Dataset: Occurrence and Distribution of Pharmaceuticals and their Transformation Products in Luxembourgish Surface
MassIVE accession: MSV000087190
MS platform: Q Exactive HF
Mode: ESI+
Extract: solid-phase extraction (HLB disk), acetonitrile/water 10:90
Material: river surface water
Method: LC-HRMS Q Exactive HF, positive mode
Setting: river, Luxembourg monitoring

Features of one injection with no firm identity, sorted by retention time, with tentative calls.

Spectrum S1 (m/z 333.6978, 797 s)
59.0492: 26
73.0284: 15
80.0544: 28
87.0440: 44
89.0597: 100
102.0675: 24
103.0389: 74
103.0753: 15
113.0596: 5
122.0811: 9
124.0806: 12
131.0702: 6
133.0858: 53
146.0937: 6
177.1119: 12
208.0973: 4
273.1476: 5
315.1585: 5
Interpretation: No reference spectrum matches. No confident formula. By mass alone: 133.0858 C6H13O3+, 131.0702 C6H11O3+, 122.0811 C4H12NO3+, 113.0596 C6H9O2+, 103.0753 C5H11O2+, 103.0389 C4H7O3+, 89.0597 C4H9O2+, 87.0440 C4H7O2+, 73.0284 C3H5O2+, 59.0492 C3H7O+. Often a marker: 133.0858 (polyethylene glycol unit), 89.0597 (polyethylene glycol unit); isomers are possible.

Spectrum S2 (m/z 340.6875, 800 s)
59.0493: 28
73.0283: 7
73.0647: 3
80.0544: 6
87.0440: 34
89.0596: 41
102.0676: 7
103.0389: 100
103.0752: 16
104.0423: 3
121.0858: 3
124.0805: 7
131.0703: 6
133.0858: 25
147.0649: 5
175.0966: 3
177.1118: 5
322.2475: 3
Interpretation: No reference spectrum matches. No confident formula. By mass alone: 133.0858 C6H13O3+, 131.0703 C6H11O3+, 103.0752 C5H11O2+, 103.0389 C4H7O3+, 89.0596 C4H9O2+, 87.0440 C4H7O2+, 73.0283 C3H5O2+, 59.0493 C3H7O+. Often a marker: 133.0858 (polyethylene glycol unit), 89.0596 (polyethylene glycol unit); isomers are possible.

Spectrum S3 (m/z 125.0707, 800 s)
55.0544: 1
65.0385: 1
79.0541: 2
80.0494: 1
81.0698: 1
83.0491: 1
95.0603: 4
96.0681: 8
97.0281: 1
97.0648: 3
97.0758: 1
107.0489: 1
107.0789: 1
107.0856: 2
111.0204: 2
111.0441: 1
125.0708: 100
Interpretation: Ion C6H9N2O+, likely [M+H]+ of C6H8N2O; structure open.
Annotated peaks: m/z 55.0544 C4H7+ loss of C2H2N2O; m/z 65.0385 C5H5+ loss of CH4N2O; m/z 80.0494 C5H6N+ loss of CH3NO; m/z 83.0491 C5H7O+ loss of CH2N2; m/z 95.0603 C5H7N2+ loss of CH2O; m/z 97.0758 C5H9N2+ loss of CO; m/z 125.0708 C6H9N2O+ precursor
Possible structures for C6H8N2O [M+H]+ (probability): Cn1cnc(CC=O)c1, p=0.23; 2-(3-methylimidazol-4-yl)acetaldehyde, Cn1cncc1CC=O, p=0.07; none of these, p=0.70

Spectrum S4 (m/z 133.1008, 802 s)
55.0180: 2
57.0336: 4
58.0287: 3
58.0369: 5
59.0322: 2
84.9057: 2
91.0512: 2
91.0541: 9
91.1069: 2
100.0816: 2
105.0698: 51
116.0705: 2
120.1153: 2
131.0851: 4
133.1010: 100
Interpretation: Ion formula probably C10H13+. This spectrum alone may not be enough to confirm it.
Annotated peaks: m/z 91.0541 C7H7+ loss of C3H6; m/z 105.0698 C8H9+ loss of C2H4; m/z 133.1010 C10H13+ precursor
Possible structures for C10H14O [M+H-H2O]+ (probability): Cuminyl alcohol, CC(C)c1ccc(CO)cc1, p=0.10; none of these, p=0.90

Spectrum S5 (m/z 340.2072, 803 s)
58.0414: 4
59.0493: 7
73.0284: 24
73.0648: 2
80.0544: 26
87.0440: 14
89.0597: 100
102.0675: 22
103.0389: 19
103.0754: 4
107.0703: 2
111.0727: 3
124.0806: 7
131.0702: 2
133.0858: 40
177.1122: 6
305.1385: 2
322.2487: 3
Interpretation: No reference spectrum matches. No confident formula. By mass alone: 133.0858 C6H13O3+, 103.0389 C4H7O3+, 89.0597 C4H9O2+, 87.0440 C4H7O2+, 73.0284 C3H5O2+, 59.0493 C3H7O+. Often a marker: 133.0858 (polyethylene glycol unit), 89.0597 (polyethylene glycol unit); isomers are possible.

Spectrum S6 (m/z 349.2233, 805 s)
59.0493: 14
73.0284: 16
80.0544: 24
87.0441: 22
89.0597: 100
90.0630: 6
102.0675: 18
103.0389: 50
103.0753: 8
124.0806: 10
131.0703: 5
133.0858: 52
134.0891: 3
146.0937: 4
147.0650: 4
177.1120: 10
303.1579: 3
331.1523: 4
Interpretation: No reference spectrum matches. No confident formula. By mass alone: 133.0858 C6H13O3+, 103.0753 C5H11O2+, 103.0389 C4H7O3+, 89.0597 C4H9O2+, 87.0441 C4H7O2+, 73.0284 C3H5O2+, 59.0493 C3H7O+. Often a marker: 133.0858 (polyethylene glycol unit), 89.0597 (polyethylene glycol unit); isomers are possible.

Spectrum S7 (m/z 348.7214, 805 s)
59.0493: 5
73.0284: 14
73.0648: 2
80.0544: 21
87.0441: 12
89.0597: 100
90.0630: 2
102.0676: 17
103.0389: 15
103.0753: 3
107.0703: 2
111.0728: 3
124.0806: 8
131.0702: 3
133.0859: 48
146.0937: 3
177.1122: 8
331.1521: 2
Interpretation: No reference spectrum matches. No confident formula. By mass alone: 133.0859 C6H13O3+, 103.0389 C4H7O3+, 89.0597 C4H9O2+, 87.0441 C4H7O2+, 73.0284 C3H5O2+. Often a marker: 133.0859 (polyethylene glycol unit), 89.0597 (polyethylene glycol unit); isomers are possible.

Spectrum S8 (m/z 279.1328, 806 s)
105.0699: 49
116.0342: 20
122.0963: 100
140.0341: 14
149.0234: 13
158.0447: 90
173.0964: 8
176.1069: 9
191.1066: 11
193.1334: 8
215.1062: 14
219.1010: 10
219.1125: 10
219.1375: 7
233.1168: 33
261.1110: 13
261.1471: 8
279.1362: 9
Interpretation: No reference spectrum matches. Tentative formulas, best first: C14H19N2O4+ (score 0.75, explains 86%). If right, neutral C14H18N2O4, [M+H]+. Assuming C14H19N2O4+: fragment formulas: 219.1125 C12H15N2O2+, 219.1010 C13H15O3+, 193.1334 C11H17N2O+, 191.1066 C12H15O2+, 176.1069 C11H14NO+, 173.0964 C12H13O+, 158.0447 C6H8NO4+, 149.0234 C8H5O3+, 140.0341 C6H6NO3+, 122.0963 C8H12N+, 116.0342 C4H6NO3+, 105.0699 C8H9+.
